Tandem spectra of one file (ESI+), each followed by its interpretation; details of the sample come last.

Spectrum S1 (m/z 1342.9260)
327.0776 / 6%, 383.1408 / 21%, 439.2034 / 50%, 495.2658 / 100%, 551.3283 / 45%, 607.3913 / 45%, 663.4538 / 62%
[2M+NH4]+ of C42H63O4P; best candidate, uncertain: Tris(2,4-di-tert-butylphenyl)phosphate, CC(C)(C)c1ccc(OP(=O)(Oc2ccc(C(C)(C)C)cc2C(C)(C)C)Oc2ccc(C(C)(C)C)cc2C(C)(C)C)c(C(C)(C)C)c1. This ion alone may not settle the call. RT 7.6 min.
Peaks: 383.1408 = C22H24O4P+; 327.0776 = C18H16O4P+

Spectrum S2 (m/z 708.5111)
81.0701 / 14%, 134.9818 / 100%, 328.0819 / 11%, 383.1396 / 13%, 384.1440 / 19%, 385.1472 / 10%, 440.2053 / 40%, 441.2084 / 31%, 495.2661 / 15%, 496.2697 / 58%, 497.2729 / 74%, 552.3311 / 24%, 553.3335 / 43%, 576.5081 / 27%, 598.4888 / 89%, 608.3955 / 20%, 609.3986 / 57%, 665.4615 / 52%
Fragments with one fitting formula: 81.0701 C6H9+. Formula: undetermined. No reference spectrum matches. RT 7.6 min.

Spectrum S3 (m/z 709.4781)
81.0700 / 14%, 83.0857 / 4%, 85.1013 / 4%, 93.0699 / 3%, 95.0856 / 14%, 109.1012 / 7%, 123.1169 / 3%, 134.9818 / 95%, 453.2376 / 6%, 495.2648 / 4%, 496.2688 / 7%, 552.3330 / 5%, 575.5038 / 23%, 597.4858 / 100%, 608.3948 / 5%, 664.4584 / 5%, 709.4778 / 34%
C38H71NaO8P+; most likely C38H71O8P as [M+Na]+. No structure assigned. Class: Glycerophospholipids. RT 7.7 min.
Possible structures for C38H71O8P [M+Na]+ (probability): CCCCCC=CCC=CCCCCCCCC(=O)OC(COC(=O)CCCCCCCCCCCCCCC)COP(=O)(O)OC 0.30; CCCCCC=CCC=CCCCCCCCC(=O)OCC(COP(=O)(O)OC)OC(=O)CCCCCCCCCCCCCCC (in silico) 0.05; CCCCCCC=CCC=CCCCCCCCC(=O)OC(COC(=O)CCCCCCCCCCCCCC)COP(=O)(O)OC 0.04; CCCCCC=CCC=CCCCCCCCCCC(=O)OC(COC(=O)CCCCCCCCCCCCC)COP(=O)(O)OC 0.03; not listed 0.58
Peaks: 709.4778 = C38H71NaO8P+ precursor; 453.2376 = C22H39NaO6P+; 134.9818 = CH5NaO4P+; 109.1012 = C8H13+; 95.0856 = C7H11+; 83.0857 = C6H11+; 81.0700 = C6H9+

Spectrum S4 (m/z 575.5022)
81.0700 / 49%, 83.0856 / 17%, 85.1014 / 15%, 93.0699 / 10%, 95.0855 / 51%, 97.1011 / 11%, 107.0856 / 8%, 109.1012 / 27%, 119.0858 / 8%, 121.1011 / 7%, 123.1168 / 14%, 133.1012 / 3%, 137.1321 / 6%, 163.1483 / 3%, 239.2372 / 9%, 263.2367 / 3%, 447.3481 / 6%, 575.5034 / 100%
C37H67O4+; most likely C37H68O5 as [M+H-H2O]+. No structure assigned. Class: Glycerolipids. A better scan would help confirm this. RT 7.7 min.
Peaks: 575.5034 = C37H67O4+ precursor; 447.3481 = C28H47O4+; 263.2367 = C18H31O+; 239.2372 = C16H31O+; 163.1483 = C12H19+; 137.1321 = C10H17+; 133.1012 = C10H13+; 123.1168 = C9H15+; 121.1011 = C9H13+; 119.0858 = C9H11+; 109.1012 = C8H13+; 107.0856 = C8H11+; 97.1011 = C7H13+; 95.0855 = C7H11+; 93.0699 = C7H9+; 85.1014 = C6H13+; 83.0856 = C6H11+; 81.0700 = C6H9+

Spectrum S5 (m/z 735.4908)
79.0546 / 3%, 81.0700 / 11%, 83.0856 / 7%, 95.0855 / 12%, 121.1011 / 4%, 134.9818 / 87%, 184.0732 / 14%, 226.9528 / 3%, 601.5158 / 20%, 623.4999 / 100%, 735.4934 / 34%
Fragments with one fitting formula: 95.0855 C7H11+, 83.0856 C6H11+, 81.0700 C6H9+. Formula: undetermined. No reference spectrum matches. RT 7.7 min.

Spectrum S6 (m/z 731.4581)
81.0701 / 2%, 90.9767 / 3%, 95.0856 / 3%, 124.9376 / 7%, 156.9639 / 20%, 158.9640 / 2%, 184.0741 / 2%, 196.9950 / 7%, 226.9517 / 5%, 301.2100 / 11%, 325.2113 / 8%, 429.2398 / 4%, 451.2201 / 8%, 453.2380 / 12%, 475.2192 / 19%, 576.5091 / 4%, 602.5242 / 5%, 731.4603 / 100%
Tentative composition C40H69NaO8P+. A better scan would help confirm this. RT 7.7 min.

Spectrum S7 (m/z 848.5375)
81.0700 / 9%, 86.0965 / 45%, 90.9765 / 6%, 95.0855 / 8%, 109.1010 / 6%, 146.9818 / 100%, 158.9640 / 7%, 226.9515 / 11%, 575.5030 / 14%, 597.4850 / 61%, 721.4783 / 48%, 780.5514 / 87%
Fragments with one fitting formula: 109.1010 C8H13+, 95.0855 C7H11+, 86.0965 C5H12N+, 81.0700 C6H9+. Formula: undetermined. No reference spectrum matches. RT 7.7 min.

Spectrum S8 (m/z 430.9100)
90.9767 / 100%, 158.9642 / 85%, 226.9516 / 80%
Likely inorganic or metal-containing ion. RT 7.7 min.

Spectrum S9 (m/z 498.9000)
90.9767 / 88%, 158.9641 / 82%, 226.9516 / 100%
Probably not a sample metabolite as such: salt cluster ion, C7H3O10F6Na6+. RT 7.7 min.

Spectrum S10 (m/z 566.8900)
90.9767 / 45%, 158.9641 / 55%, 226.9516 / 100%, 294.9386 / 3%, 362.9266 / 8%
Likely inorganic or metal-containing ion. RT 7.7 min.

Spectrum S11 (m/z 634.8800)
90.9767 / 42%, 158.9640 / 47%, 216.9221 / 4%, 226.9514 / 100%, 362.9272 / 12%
Likely inorganic or metal-containing ion. RT 7.7 min.

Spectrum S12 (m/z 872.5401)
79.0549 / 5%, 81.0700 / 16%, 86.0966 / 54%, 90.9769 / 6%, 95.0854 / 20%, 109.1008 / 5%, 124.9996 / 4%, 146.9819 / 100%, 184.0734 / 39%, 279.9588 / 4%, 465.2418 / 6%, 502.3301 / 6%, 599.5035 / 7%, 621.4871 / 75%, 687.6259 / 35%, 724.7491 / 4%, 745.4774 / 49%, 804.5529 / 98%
Fragments with one fitting formula: 95.0854 C7H11+, 86.0966 C5H12N+, 81.0700 C6H9+. Formula: undetermined. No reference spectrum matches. RT 7.7 min.

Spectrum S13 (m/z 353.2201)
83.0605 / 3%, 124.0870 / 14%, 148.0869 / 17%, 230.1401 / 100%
Fragments with one fitting formula: 148.0869 C8H10N3+, 124.0870 C6H10N3+. Formula: undetermined. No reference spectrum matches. RT 7.7 min.

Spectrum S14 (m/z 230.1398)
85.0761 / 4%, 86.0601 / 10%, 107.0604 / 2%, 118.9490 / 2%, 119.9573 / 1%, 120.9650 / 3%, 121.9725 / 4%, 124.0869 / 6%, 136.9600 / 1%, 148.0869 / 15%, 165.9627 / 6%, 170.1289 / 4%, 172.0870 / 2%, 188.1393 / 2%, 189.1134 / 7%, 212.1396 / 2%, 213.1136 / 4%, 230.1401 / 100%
Tentative composition C12H16N5+. RT 7.7 min.
Peaks: 230.1401 = C12H16N5+ precursor; 213.1136 = C12H13N4+ (NH3 lost); 189.1134 = C10H13N4+ (C2H3N lost); 172.0870 = C10H10N3+ (C2H6N2 lost); 148.0869 = C8H10N3+ (C4H6N2 lost); 124.0869 = C6H10N3+; 107.0604 = C6H7N2+; 85.0761 = C4H9N2+

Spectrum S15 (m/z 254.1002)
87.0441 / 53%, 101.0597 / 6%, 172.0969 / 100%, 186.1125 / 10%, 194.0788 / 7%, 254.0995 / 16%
[M+Na]+ of C10H17NO5; best candidate, uncertain: 2-[acetyl(2-acetyloxyethyl)amino]ethyl acetate, CC(=O)OCCN(CCOC(C)=O)C(C)=O. Class: Carboxylic acids and derivatives. RT 7.7 min.
Possible structures for C10H17NO5 [M+Na]+ (probability): 2-[acetyl(2-acetyloxyethyl)amino]ethyl acetate, CC(=O)OCCN(CCOC(C)=O)C(C)=O 0.65; not listed 0.35
Peaks: 254.0995 = C10H17NNaO5+ precursor; 194.0788 = C8H13NNaO3+ (C2H4O2 lost); 186.1125 = C9H16NO3+ (CHNaO2 lost); 172.0969 = C8H14NO3+ (C2H3NaO2 lost); 101.0597 = C5H9O2+; 87.0441 = C4H7O2+

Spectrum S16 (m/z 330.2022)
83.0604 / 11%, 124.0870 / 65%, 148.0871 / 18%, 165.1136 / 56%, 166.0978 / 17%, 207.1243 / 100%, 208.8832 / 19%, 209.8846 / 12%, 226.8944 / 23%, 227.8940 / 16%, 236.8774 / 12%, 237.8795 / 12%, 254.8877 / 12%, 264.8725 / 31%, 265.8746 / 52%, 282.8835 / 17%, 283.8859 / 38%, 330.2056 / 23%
Fragments with one fitting formula: 124.0870 C6H10N3+, 83.0604 C4H7N2+. Formula: undetermined. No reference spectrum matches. RT 7.7 min.

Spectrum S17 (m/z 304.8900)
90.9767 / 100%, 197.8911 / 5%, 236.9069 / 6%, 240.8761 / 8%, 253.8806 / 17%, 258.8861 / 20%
Likely inorganic or metal-containing ion. RT 7.8 min.

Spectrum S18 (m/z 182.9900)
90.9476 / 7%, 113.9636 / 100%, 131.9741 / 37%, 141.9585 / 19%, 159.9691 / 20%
Likely inorganic or metal-containing ion. RT 7.8 min.

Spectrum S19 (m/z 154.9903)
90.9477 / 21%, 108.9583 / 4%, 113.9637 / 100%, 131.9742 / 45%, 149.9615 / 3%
Likely inorganic or metal-containing ion. RT 7.8 min.

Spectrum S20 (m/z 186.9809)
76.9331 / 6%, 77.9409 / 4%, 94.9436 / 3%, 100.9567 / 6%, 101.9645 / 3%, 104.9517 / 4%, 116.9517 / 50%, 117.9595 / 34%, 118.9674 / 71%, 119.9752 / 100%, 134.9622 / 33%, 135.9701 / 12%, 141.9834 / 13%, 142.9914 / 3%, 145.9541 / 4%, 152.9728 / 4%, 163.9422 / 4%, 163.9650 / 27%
Likely inorganic or metal-containing ion. RT 7.8 min.

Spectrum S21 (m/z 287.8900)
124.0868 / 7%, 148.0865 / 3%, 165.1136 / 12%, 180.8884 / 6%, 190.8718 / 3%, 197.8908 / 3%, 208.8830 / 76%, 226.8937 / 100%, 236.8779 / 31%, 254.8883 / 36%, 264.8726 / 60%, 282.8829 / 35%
Likely inorganic or metal-containing ion. RT 7.8 min.

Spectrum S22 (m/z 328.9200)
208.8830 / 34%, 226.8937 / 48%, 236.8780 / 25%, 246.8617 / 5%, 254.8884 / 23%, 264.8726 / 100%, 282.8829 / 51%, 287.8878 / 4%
Likely inorganic or metal-containing ion. RT 7.8 min.

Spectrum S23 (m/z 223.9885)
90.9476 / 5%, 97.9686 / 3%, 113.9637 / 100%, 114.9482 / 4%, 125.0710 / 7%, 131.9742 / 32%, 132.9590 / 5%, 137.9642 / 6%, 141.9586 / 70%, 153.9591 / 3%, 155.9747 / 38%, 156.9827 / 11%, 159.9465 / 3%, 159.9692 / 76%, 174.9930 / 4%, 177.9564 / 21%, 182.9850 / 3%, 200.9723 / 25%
Likely inorganic or metal-containing ion. RT 7.8 min.

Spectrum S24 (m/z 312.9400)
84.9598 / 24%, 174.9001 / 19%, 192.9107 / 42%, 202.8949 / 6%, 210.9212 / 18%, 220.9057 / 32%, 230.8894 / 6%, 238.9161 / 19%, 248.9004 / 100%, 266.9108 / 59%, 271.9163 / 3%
Likely inorganic or metal-containing ion. RT 7.8 min.

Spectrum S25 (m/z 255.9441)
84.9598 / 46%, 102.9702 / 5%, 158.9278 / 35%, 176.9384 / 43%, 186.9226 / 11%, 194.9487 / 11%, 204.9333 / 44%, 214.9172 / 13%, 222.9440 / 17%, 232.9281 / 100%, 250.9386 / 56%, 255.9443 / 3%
Likely inorganic or metal-containing ion. RT 7.8 min.

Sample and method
Sample origin: Zea mays, Bacillus subtilis
Acquired on: Q-Exactive
Preparation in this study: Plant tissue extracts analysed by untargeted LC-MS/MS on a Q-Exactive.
This injection: material: root; time: time point T4
Dataset: Corn Time Laps II
Keywords: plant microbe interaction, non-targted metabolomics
